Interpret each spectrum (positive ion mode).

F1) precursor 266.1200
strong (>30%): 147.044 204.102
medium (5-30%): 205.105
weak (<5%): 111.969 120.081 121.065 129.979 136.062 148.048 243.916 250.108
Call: Ion C14H20NO2S+, likely [M]+ of C14H20NO2S; structure open. Eluted at 34 s.
Structure candidates for C14H20NO2S [M]+, most likely first: C[S+](C)CCCNC(=O)C=Cc1ccc(O)cc1 (in silico) 0.24 | something else 0.76
Peak assignments: 204.102 = C12H14NO2+ | 147.044 = C9H7O2+

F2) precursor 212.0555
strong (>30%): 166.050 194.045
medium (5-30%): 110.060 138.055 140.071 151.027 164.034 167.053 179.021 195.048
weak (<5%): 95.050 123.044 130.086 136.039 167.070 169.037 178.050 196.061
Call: Likely DIMBOA, COc1ccc2c(c1)OC(O)C(=O)N2O (C9H9NO5, [M+H]+). Likely class: Benzoxazines. Eluted at 70 s.
Structure candidates for C9H9NO5 [M+H]+, most likely first: DIMBOA, COc1ccc2c(c1)OC(O)C(=O)N2O 0.78 | something else 0.22
Peak assignments: 194.045 = C9H8NO4+ | 179.021 = C8H5NO4+• | 166.050 = C8H8NO3+ | 164.034 = C8H6NO3+ | 140.071 = C7H10NO2+ | 138.055 = C7H8NO2+ | 123.044 = C7H7O2+ | 110.060 = C6H8NO+

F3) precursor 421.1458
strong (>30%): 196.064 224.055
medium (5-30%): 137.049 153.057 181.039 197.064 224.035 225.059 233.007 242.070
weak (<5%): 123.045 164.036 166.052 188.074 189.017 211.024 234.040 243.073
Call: Likely COc1ccc2c(c1OC)OC(OC1OC(CO)C(O)C(O)C1O)C(=O)N2O or a close isomer (C16H21NO11, [M+NH4]+). Likely class: Organooxygen compounds. Eluted at 45 s.
Structure candidates for C16H21NO11 [M+NH4]+, most likely first: COc1ccc2c(c1OC)OC(OC1OC(CO)C(O)C(O)C1O)C(=O)N2O 0.72 | something else 0.28
Peak assignments: 242.070 = C13H10N2O3+• | 224.055 = C10H10NO5+ | 196.064 = C12H8N2O+•

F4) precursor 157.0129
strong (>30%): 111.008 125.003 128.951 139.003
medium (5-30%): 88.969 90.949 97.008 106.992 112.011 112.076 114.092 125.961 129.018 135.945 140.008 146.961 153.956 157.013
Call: The ion is C6H5O5+. Some main peaks are unassigned, so the spectrum may be mixed. Eluted at 50 s.

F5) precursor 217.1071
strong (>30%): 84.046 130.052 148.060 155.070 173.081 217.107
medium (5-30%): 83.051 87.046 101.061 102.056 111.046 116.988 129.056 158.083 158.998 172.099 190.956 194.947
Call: Best ion formula, uncertain: C10H17O5+. This scan alone may not settle the call. Some main peaks are unassigned, so the spectrum may be mixed. Eluted at 52 s.

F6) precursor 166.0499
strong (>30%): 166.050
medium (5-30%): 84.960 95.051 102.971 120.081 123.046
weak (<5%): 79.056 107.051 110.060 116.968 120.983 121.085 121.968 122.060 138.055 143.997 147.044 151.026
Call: The ion is C8H8NO3+. This scan alone may not settle the call. Eluted at 66 s.

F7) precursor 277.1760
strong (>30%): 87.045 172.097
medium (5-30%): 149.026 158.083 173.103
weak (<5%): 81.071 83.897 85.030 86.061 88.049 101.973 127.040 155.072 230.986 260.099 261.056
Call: Best ion formula, uncertain: C12H25N2O5+. Eluted at 67 s.
Peak assignments: 172.097 = C8H14NO3+ | 87.045 = C4H7O2+

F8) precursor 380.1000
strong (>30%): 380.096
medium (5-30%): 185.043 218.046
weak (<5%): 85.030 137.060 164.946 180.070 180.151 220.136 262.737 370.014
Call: Formula candidates: C12H25NNaO7P2+ 0.11. Eluted at 62 s.

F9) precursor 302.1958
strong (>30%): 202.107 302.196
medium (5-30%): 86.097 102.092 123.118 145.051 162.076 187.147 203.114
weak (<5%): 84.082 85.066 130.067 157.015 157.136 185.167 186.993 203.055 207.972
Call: Ion C15H28NO5+, likely [M+H]+ of C15H27NO5; structure open. This scan alone may not settle the call. Eluted at 40 s.
Structure candidates for C15H27NO5 [M+H]+, most likely first: CC1(C)CC(O)CC(C)(C)N1CCOC(=O)CCC(=O)O 0.42 | something else 0.58
Peak assignments: 302.196 = C15H28NO5+ (precursor) | 202.107 = C9H16NO4+ | 162.076 = C6H12NO4+ | 102.092 = C5H12NO+ | 86.097 = C5H12N+ | 85.066 = C5H9O+ | 84.082 = C5H10N+

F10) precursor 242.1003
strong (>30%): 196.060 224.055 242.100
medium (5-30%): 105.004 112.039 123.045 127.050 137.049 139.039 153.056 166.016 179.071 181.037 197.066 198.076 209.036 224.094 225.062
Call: Best ion formula, uncertain: C9H17NNaO5+. Some main peaks are unassigned, so the spectrum may be mixed. Eluted at 36 s.

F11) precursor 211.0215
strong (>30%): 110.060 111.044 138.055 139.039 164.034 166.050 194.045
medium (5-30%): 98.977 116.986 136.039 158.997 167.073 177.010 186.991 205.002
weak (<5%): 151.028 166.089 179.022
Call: The ion is C7H8NaO6+. Another ion of the same compound would help confirm this. Some main peaks are unassigned, so the spectrum may be mixed. Eluted at 46 s.

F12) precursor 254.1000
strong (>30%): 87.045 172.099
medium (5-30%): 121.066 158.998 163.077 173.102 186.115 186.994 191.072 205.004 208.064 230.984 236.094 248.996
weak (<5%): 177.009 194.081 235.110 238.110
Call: Ion C10H17NNaO5+, likely [M+Na]+ of C10H17NO5; structure open. Some main peaks are unassigned, so the spectrum may be mixed. Eluted at 64 s.

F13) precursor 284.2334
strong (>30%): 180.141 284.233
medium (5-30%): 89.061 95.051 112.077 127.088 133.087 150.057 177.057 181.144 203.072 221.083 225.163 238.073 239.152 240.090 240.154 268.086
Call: By mass alone: 112.077 C6H10NO+. Eluted at 62 s.

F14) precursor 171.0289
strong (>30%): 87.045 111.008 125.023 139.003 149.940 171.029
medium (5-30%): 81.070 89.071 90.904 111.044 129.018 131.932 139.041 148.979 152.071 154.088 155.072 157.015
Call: Ion C7H7O5+, likely [M+H]+ of C7H6O5; structure open. Eluted at 39 s.
Peak assignments: 171.029 = C7H7O5+ (precursor) | 129.018 = C5H5O4+ | 125.023 = C6H5O3+ | 111.008 = C5H3O3+ | 87.045 = C4H7O2+

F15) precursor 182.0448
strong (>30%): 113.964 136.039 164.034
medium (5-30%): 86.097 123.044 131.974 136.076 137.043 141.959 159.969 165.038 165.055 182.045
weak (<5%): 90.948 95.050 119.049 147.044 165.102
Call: Likely DIBOA, O=C1C(O)Oc2ccccc2N1O (C8H7NO4, [M+H]+). Eluted at 38 s.
Structure candidates for C8H7NO4 [M+H]+, most likely first: DIBOA, O=C1C(O)Oc2ccccc2N1O 0.74 | O=C1Nc2ccc(O)cc2OC1O 0.04 | something else 0.22
Peak assignments: 182.045 = C8H8NO4+ (precursor) | 164.034 = C8H6NO3+ | 136.039 = C7H6NO2+ | 123.044 = C7H7O2+

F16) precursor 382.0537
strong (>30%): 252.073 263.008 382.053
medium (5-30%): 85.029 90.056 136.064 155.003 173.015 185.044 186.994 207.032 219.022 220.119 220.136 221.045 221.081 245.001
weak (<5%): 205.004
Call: By mass alone: 90.056 C3H8NO2+, 85.029 C4H5O2+. Eluted at 46 s.

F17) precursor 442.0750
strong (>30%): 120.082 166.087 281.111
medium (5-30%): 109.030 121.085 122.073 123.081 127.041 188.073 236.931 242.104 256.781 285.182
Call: Best ion formula, uncertain: C16H21KNO11+. Another ion of the same compound would help confirm this. Eluted at 36 s.
Peak assignments: 242.104 = C11H16NO5+ | 166.087 = C9H12NO2+ | 123.081 = C8H11O+ | 122.073 = C8H10O+• | 109.030 = C6H5O2+

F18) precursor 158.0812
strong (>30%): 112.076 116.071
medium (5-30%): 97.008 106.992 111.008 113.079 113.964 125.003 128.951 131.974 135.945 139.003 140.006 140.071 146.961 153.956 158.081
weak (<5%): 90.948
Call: [M+H]+ of C7H11NO3; a weak lead is N-acetylproline, CC(=O)N1CCCC1C(=O)O or something close to it. Eluted at 42 s.
Structure candidates for C7H11NO3 [M+H]+, most likely first: N-acetylproline, CC(=O)N1CCCC1C(=O)O 0.49 | something else 0.51
Peak assignments: 158.081 = C7H12NO3+ (precursor) | 140.071 = C7H10NO2+ | 116.071 = C5H10NO2+ | 112.076 = C6H10NO+

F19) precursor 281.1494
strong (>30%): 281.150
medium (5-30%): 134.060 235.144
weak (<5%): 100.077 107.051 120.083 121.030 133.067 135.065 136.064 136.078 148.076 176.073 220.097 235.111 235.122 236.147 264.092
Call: Best ion formula, uncertain: C14H21N2O4+. This scan alone may not settle the call. Eluted at 37 s.
Peak assignments: 281.150 = C14H21N2O4+ (precursor) | 235.144 = C13H19N2O2+ | 220.097 = C12H14NO3+ | 148.076 = C9H10NO+ | 134.060 = C8H8NO+

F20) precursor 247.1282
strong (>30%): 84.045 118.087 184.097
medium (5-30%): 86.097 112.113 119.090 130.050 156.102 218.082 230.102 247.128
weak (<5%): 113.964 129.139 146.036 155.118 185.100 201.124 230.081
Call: Tentatively gamma-glutamylvaline, CC(C)C(NC(=O)CCC(N)C(=O)O)C(=O)O (C10H18N2O5, [M+H]+). Likely class: Carboxylic acids and derivatives. Eluted at 34 s.
Structure candidates for C10H18N2O5 [M+H]+, most likely first: gamma-glutamylvaline, CC(C)C(NC(=O)CCC(N)C(=O)O)C(=O)O 0.70 | 2-amino-5-[[(1S)-1-carboxybutyl]amino]-5-oxopentanoic acid, CCCC(NC(=O)CCC(N)C(=O)O)C(=O)O 0.08 | something else 0.22
Peak assignments: 247.128 = C10H19N2O5+ (precursor) | 230.102 = C10H16NO5+ | 201.124 = C9H17N2O3+ | 184.097 = C9H14NO3+ | 156.102 = C8H14NO2+ | 155.118 = C8H15N2O+ | 130.050 = C5H8NO3+ | 118.087 = C5H12NO2+ | 112.113 = C7H14N+ | 86.097 = C5H12N+ | 84.045 = C4H6NO+

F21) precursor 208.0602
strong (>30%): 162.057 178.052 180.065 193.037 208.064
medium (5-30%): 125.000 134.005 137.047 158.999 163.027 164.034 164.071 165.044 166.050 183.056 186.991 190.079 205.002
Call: Mass differences fit CO to 180.065, C2H2O to 166.050, CO2 to 164.071. Eluted at 44 s.

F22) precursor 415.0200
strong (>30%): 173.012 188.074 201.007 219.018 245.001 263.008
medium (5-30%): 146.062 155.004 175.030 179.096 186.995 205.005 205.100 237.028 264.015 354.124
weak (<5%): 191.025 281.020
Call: Reads as metal adduct ion. Eluted at 46 s.

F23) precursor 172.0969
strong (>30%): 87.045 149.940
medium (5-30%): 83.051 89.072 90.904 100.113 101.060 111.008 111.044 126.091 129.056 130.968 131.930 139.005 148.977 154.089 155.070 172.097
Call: The ion is C8H14NO3+. This scan alone may not settle the call. Eluted at 49 s.
Peak assignments: 172.097 = C8H14NO3+ (precursor) | 155.070 = C8H11O3+ | 126.091 = C7H12NO+ | 111.044 = C6H7O2+ | 101.060 = C5H9O2+ | 100.113 = C6H14N+ | 87.045 = C4H7O2+

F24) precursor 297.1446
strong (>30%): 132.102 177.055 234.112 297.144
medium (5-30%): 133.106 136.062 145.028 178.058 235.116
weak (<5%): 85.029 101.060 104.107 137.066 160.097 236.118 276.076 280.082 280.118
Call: Best ion formula, uncertain: C14H21N2O5+. This scan alone may not settle the call. Eluted at 40 s.
Structure candidates for C14H20N2O5 [M+H]+, most likely first: NCCCC(NC(Cc1ccc(O)cc1)C(=O)O)C(=O)O 0.26 | something else 0.74
Peak assignments: 297.144 = C14H21N2O5+ (precursor) | 234.112 = C13H16NO3+ | 177.055 = C10H9O3+ | 145.028 = C9H5O2+ | 136.062 = C4H10NO4+ | 132.102 = C6H14NO2+

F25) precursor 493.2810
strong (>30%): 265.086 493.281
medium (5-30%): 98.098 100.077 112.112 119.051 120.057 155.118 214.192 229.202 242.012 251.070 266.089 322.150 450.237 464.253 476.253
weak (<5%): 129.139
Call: [M+H]+ of C28H36N4O4; a weak lead is O=C1C2c3cc(ccc3OC2c2ccc(O)cc2)C2CC(O)=NCCCN1CCCCNCCCN2 or something close to it. Likely class: 2-arylbenzofuran flavonoids. This scan alone may not settle the call. Eluted at 58 s.
Structure candidates for C28H36N4O4 [M+H]+, most likely first: O=C1C2c3cc(ccc3OC2c2ccc(O)cc2)C2CC(O)=NCCCN1CCCCNCCCN2 0.30 | O=C1CC2NCCCCNCCCN(CCCN1)C(=O)C1c3cc2ccc3OC1c1ccc(O)cc1 0.07 | O=C1CC2NCCCNCCCCN(CCCN1)C(=O)C=Cc1ccc(O)c(c1)Oc1ccc2cc1 0.06 | O=C1CC2NCCCNCCCCN(CCCN1)C(=O)C1c3c(cccc32)OC1c1ccc(O)cc1 0.05 | something else 0.52
Peak assignments: 493.281 = C28H37N4O4+ (precursor) | 251.070 = C14H9N3O2+• | 229.202 = C11H25N4O+ | 214.192 = C11H24N3O+ | 155.118 = C8H15N2O+ | 129.139 = C7H17N2+ | 120.057 = C8H8O+• | 112.112 = C7H14N+

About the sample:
Organism: Zea mays
Mass spectrometer: Q-Exactive
Study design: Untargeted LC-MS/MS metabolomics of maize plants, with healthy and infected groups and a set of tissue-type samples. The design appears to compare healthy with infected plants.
Method: Q-Exactive LC-MS/MS
Health: healthy
Dataset: 3D-Maize I
Tags: Maize, Metabolomics, LC-MS/MS
MassIVE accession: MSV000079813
